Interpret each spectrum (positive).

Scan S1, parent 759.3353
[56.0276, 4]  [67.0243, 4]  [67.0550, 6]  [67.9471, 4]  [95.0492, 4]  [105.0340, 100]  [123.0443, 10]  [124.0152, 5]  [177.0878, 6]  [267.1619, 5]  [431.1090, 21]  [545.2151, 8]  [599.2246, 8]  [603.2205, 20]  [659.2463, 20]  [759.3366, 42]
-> Ion formula probably C41H52NaO12+. Confidence 0.64. tR 351 s.
Fragment ions: m/z 759.3366 C41H52NaO12+ (precursor) | m/z 659.2463 C35H40NaO11+ | m/z 603.2205 C32H36NaO10+ | m/z 599.2246 C33H36NaO9+ | m/z 545.2151 C30H34NaO8+ | m/z 123.0443 C7H7O2+ | m/z 105.0340 C7H5O+ | m/z 95.0492 C6H7O+ | m/z 67.0550 C5H7+
Chance of each structure for C41H52O12 [M+Na]+: 0.46 CCCCCCOC1CC(C)C23OC(C)(C)C(C(OC(=O)c4ccccc4)C(OC(C)=O)C2(COC(C)=O)C1OC(=O)c1ccccc1)C3OC(C)=O | 0.54 other

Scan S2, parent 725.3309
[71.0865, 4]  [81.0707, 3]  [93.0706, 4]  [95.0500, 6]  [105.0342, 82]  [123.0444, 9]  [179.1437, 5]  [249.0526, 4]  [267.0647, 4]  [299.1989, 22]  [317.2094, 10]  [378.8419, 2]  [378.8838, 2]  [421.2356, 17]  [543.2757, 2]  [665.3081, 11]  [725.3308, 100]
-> Fragments with one fitting formula: 95.0500 C6H7O+, 93.0706 C7H9+. No confident formula. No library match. tR 371 s.

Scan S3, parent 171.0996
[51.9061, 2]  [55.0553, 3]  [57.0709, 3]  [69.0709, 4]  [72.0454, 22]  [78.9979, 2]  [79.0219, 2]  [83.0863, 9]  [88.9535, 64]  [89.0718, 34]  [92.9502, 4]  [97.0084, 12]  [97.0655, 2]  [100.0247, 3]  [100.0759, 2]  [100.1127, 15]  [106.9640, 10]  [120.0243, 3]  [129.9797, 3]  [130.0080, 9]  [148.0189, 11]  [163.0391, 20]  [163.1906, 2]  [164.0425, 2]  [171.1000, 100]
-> No confident formula. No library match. tR 334 s.

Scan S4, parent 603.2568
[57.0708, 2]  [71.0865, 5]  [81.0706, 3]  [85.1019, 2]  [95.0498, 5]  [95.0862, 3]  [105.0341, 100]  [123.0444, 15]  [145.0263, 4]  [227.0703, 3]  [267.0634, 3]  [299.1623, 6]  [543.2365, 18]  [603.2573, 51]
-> Neutral losses: C2H4O2 to 543.2365. Tentative formulas, best first: C33H40NaO9+ (100% of fragment height). Top candidate: [M+Na]+ of C33H40O9. Under C33H40NaO9+: main product ions: 543.2365 C31H36NaO7+, 299.1623 C17H24NaO3+, 145.0263 C7H6NaO2+, 123.0444 C7H7O2+, 105.0341 C7H5O+, 95.0498 C6H7O+, 71.0865 C5H11+. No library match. tR 368 s.

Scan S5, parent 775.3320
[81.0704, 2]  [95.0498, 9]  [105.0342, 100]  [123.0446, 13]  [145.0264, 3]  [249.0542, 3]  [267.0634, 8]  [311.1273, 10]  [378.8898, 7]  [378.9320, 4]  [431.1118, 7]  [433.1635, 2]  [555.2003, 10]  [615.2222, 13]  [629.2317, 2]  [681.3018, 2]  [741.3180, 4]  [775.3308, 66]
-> Fragments with one fitting formula: 123.0446 C7H7O2+, 95.0498 C6H7O+. No confident formula. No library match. tR 323 s.

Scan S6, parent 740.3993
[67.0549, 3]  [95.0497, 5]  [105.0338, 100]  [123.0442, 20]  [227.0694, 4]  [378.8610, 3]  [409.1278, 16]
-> Tentative formulas, best first: C34H63NO14P+ (90% of fragment height); C39H59NNaO11+ (90% of fragment height). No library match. tR 381 s.

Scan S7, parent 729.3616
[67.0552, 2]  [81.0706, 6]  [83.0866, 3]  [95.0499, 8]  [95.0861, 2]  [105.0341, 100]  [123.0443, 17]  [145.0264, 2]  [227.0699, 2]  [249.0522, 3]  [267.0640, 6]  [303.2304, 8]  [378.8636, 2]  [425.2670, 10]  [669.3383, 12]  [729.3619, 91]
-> Fragments with one fitting formula: 95.0499 C6H7O+, 81.0706 C6H9+. No confident formula. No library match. tR 380 s.

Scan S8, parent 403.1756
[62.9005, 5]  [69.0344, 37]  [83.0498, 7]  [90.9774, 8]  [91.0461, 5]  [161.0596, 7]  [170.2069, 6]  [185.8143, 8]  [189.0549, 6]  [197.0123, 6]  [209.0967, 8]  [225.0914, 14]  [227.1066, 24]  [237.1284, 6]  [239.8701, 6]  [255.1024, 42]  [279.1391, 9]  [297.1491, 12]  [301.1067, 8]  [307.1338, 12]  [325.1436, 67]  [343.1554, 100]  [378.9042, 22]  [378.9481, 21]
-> Likely formula C22H26O7 ([M+H]+, ion C22H27O7+). Confidence 0.78. tR 359 s.
Fragment ions: m/z 343.1554 C20H23O5+ | m/z 325.1436 C20H21O4+ | m/z 307.1338 C20H19O3+ | m/z 301.1067 C17H17O5+ | m/z 297.1491 C19H21O3+ | m/z 279.1391 C19H19O2+ | m/z 255.1024 C16H15O3+ | m/z 237.1284 C17H17O+ | m/z 227.1066 C15H15O2+ | m/z 225.0914 C15H13O2+ | m/z 209.0967 C15H13O+ | m/z 189.0549 C11H9O3+ | m/z 161.0596 C10H9O2+ | m/z 83.0498 C5H7O+ | m/z 69.0344 C4H5O+

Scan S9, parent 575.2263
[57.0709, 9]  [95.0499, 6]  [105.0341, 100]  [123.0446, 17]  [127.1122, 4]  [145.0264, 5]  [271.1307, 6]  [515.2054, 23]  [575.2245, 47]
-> Neutral losses: C2H4O2 to 515.2054. Tentative formulas, best first: C31H36NaO9+ (94% of fragment height). Top candidate: [M+Na]+ of C31H36O9. Under C31H36NaO9+: assigned ions: 515.2054 C29H32NaO7+, 271.1307 C15H20NaO3+, 145.0264 C7H6NaO2+, 127.1122 C8H15O+, 123.0446 C7H7O2+, 105.0341 C7H5O+, 95.0499 C6H7O+, 57.0709 C4H9+. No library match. tR 338 s.

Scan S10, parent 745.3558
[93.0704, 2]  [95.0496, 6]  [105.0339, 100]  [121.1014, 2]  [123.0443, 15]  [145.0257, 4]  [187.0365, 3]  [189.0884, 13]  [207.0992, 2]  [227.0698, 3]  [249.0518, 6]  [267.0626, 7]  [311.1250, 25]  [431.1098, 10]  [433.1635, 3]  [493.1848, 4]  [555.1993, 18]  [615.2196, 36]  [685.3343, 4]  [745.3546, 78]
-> Fragments with one fitting formula: 95.0496 C6H7O+. Tentative formulas, best first: C38H53N2O13+ (97% of fragment height); C41H54NaO11+ (96% of fragment height). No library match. tR 382 s.

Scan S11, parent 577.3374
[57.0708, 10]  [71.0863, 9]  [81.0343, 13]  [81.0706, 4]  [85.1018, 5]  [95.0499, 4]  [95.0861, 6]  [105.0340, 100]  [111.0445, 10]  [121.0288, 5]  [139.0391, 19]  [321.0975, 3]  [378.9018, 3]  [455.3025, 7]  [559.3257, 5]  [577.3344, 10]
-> Ion formula probably C32H49O9+. Confidence 0.72. tR 387 s.
Fragment ions: m/z 577.3344 C32H49O9+ (precursor) | m/z 559.3257 C32H47O8+ | m/z 455.3025 C25H43O7+ | m/z 139.0391 C7H7O3+ | m/z 121.0288 C7H5O2+ | m/z 111.0445 C6H7O2+ | m/z 105.0340 C7H5O+ | m/z 95.0861 C7H11+ | m/z 85.1018 C6H13+ | m/z 81.0706 C6H9+ | m/z 81.0343 C5H5O+ | m/z 71.0863 C5H11+ | m/z 57.0708 C4H9+

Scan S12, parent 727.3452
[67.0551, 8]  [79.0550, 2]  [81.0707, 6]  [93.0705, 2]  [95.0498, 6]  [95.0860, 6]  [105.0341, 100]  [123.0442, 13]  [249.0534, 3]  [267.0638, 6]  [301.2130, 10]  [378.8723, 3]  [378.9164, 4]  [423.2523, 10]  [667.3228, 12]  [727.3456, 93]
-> Fragments with one fitting formula: 95.0860 C7H11+, 95.0498 C6H7O+, 81.0707 C6H9+, 67.0551 C5H7+. No confident formula. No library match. tR 365 s.

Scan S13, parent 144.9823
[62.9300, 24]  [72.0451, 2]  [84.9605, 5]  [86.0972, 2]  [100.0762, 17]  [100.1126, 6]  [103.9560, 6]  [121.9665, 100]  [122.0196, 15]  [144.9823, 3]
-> No confident formula. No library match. tR 351 s.

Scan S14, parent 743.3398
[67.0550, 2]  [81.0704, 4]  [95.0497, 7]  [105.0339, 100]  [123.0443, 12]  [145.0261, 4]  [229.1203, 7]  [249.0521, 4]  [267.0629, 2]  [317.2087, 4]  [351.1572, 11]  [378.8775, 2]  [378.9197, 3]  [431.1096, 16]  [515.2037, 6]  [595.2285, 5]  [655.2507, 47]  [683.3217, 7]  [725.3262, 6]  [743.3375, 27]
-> Ion formula probably C38H51N2O13+. Class: Prenol lipids. Confidence 0.54. tR 366 s.
Fragment ions: m/z 743.3375 C38H51N2O13+ (precursor) | m/z 683.3217 C36H47N2O11+ | m/z 655.2507 C33H39N2O12+ | m/z 515.2037 C26H31N2O9+ | m/z 431.1096 C20H19N2O9+ | m/z 351.1572 C17H23N2O6+ | m/z 229.1203 C10H17N2O4+ | m/z 123.0443 C7H7O2+ | m/z 105.0339 C7H5O+ | m/z 95.0497 C6H7O+

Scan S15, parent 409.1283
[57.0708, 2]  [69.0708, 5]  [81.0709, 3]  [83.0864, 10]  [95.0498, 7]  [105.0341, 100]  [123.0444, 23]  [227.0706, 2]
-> Ion formula probably C23H21O7+. Confidence 0.73. tR 381 s.
Fragment ions: m/z 123.0444 C7H7O2+ | m/z 105.0341 C7H5O+ | m/z 95.0498 C6H7O+ | m/z 83.0864 C6H11+ | m/z 69.0708 C5H9+

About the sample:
Source: Croton meridionalis
MS platform: Q Exactive
Extract: ethyl acetate (100%)
Method: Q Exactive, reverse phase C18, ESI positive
Material: leaves
Data set: sdiv ecometabolomics toydataset
Tags: ecometabolomics
Accession: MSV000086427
